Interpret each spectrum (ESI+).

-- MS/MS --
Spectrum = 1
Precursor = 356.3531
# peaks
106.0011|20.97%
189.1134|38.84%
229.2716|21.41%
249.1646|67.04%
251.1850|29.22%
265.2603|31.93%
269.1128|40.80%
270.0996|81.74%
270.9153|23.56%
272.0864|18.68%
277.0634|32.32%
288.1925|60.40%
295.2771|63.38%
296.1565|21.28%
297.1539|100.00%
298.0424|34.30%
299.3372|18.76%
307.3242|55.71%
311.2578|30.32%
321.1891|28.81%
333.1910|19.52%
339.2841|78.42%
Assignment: Tentative composition C22H46NO2+. Much of the strong signal is not assigned to this ion. RT = 4.5 min

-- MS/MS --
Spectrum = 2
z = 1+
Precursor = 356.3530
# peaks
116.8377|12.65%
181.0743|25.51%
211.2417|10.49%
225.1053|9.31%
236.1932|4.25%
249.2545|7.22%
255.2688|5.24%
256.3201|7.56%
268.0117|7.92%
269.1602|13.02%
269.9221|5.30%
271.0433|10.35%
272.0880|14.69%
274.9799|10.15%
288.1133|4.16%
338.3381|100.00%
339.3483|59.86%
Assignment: Tentative composition C22H46NO2+. RT = 4.3 min

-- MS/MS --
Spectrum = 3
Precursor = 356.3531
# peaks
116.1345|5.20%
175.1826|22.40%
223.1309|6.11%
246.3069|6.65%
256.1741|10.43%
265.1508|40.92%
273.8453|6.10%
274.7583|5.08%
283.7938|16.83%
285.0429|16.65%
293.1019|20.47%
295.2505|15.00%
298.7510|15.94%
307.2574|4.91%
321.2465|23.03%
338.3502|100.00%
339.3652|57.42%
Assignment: Tentative composition C22H46NO2+. Much of the strong signal is not assigned to this ion. RT = 4.0 min

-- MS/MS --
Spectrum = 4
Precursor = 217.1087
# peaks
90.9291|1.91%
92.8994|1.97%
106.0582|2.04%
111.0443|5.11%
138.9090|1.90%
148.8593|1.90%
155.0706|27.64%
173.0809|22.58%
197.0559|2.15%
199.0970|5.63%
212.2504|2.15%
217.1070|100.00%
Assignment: Fragments with one fitting formula: 155.0706 C8H11O3+, 111.0443 C6H7O2+. RT = 4.2 min

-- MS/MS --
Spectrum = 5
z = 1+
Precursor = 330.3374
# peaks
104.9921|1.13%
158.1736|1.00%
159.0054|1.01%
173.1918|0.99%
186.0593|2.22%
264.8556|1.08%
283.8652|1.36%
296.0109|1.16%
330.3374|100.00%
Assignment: Tentative composition C20H44NO2+. RT = 3.7 min

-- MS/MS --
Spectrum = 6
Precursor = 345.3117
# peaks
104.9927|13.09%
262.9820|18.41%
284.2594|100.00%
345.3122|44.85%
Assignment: Formula candidates: C19H41N2O3+ 0.27. RT = 3.6 min

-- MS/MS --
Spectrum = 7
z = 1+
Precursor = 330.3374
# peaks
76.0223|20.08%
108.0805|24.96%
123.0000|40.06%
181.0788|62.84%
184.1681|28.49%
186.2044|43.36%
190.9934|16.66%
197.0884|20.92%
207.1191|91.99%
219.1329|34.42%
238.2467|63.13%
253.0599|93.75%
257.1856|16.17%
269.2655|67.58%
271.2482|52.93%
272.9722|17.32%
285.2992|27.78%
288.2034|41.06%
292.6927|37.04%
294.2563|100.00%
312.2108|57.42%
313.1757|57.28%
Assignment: Tentative composition C20H44NO2+. Much of the strong signal is not assigned to this ion. RT = 3.7 min

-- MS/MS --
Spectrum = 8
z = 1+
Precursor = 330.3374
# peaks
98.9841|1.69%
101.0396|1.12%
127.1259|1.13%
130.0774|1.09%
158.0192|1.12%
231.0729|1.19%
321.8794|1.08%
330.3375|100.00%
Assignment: Tentative composition C20H44NO2+. This scan alone may not settle the call. RT = 3.5 min

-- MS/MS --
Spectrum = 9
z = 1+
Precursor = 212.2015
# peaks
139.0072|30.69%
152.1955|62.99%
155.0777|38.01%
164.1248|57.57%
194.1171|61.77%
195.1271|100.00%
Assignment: Tentative composition C13H26NO+. This scan alone may not settle the call. Much of the strong signal is not assigned to this ion. RT = 4.0 min

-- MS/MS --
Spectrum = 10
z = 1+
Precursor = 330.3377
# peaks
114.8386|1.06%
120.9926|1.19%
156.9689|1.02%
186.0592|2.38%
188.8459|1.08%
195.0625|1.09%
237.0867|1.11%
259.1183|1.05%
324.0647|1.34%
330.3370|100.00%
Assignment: Tentative composition C20H44NO2+. This scan alone may not settle the call. RT = 4.1 min

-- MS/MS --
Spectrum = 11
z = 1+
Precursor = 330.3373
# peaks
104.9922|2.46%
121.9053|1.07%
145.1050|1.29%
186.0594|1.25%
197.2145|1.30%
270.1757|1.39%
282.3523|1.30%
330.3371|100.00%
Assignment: Tentative composition C20H44NO2+. RT = 3.9 min

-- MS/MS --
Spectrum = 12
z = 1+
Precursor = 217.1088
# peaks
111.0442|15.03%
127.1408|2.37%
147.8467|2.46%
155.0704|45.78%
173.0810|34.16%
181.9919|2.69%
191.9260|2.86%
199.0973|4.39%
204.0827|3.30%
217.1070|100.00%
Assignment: Fragments with one fitting formula: 173.0810 C8H13O4+, 155.0704 C8H11O3+, 111.0442 C6H7O2+. RT = 3.7 min

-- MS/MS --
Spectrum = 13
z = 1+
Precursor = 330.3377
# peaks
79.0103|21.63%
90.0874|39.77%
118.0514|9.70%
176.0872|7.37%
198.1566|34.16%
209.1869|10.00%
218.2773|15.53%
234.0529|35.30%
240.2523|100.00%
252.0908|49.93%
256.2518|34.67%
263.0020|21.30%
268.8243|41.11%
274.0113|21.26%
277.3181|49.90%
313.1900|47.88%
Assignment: Tentative composition C20H44NO2+. This scan alone may not settle the call. Much of the strong signal is not assigned to this ion. RT = 4.1 min

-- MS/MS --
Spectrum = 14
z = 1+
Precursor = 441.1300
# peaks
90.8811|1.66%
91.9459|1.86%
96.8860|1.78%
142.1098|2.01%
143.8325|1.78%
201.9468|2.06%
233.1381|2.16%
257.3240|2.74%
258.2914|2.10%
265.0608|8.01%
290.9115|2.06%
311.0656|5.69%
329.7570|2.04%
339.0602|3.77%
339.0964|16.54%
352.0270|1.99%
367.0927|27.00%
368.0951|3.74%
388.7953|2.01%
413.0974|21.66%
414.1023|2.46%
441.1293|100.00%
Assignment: Formula candidates: C22H21N2O8+ 0.47. RT = 3.3 min

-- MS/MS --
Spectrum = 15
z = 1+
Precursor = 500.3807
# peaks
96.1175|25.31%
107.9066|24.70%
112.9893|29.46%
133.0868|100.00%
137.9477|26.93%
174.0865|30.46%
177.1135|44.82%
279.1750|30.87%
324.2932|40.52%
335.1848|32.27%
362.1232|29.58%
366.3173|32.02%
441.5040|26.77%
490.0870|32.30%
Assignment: Composition C24H54NO9+; not identified further. This scan alone may not settle the call. RT = 4.7 min

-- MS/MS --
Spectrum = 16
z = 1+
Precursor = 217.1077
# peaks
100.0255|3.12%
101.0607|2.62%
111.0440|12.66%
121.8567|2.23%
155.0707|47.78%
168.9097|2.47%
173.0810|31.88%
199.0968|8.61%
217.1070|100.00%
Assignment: Losses from the precursor: H2O to 199.0968. Formula candidates: C10H17O5+ 0.88. If right, neutral C10H16O5, [M+H]+. Assuming C10H17O5+: fragments: 199.0968 C10H15O4+, 173.0810 C8H13O4+, 155.0707 C8H11O3+, 111.0440 C6H7O2+, 101.0607 C5H9O2+. RT = 4.0 min

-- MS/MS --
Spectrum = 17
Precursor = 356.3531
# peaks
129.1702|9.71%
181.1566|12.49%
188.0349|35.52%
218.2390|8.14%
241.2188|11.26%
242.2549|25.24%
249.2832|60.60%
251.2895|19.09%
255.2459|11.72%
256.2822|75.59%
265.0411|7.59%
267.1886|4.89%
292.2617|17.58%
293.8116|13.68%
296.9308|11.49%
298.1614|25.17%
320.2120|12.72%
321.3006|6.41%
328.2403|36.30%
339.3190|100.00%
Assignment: Tentative composition C22H46NO2+. Much of the strong signal is not assigned to this ion. RT = 3.8 min

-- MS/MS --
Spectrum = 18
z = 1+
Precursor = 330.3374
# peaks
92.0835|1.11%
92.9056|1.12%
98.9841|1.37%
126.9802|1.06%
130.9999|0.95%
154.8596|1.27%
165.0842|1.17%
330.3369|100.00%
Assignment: Tentative composition C20H44NO2+. RT = 4.3 min

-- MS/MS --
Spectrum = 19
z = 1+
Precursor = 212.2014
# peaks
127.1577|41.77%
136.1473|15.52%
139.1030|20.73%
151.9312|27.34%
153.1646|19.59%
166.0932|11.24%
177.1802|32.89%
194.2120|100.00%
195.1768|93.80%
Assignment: Tentative composition C13H26NO+. This scan alone may not settle the call. Much of the strong signal is not assigned to this ion. RT = 3.9 min

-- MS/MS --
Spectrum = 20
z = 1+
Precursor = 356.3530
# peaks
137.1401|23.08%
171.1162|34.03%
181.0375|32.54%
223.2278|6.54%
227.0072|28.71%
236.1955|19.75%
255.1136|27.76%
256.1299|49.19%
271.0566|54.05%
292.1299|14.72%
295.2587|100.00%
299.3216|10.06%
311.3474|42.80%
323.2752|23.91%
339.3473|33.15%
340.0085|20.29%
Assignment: Tentative composition C22H46NO2+. This scan alone may not settle the call. Much of the strong signal is not assigned to this ion. RT = 4.1 min

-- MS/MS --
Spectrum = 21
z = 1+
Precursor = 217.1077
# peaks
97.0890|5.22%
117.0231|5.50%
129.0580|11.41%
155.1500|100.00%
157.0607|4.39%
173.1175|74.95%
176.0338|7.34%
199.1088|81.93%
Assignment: Losses from the precursor: CO2 to 173.1175. Fragments with one fitting formula: 173.1175 C9H17O3+. RT = 4.1 min

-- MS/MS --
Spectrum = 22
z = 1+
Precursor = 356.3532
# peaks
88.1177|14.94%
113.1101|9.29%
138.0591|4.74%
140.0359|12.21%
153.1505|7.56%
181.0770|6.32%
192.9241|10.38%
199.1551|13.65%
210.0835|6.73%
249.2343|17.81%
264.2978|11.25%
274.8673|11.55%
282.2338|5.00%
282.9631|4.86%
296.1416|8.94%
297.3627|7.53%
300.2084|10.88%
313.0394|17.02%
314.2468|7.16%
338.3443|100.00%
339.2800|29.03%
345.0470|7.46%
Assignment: Tentative composition C22H46NO2+. This scan alone may not settle the call. Much of the strong signal is not assigned to this ion. RT = 3.6 min

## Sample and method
Sample origin: Homo sapiens
Acquired on: LTQ Orbitrap Velos
Preparation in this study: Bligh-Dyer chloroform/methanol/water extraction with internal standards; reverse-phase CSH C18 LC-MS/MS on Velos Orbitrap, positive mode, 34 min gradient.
Material: cells
Time: 48 h
Strain: HEK293T
Title: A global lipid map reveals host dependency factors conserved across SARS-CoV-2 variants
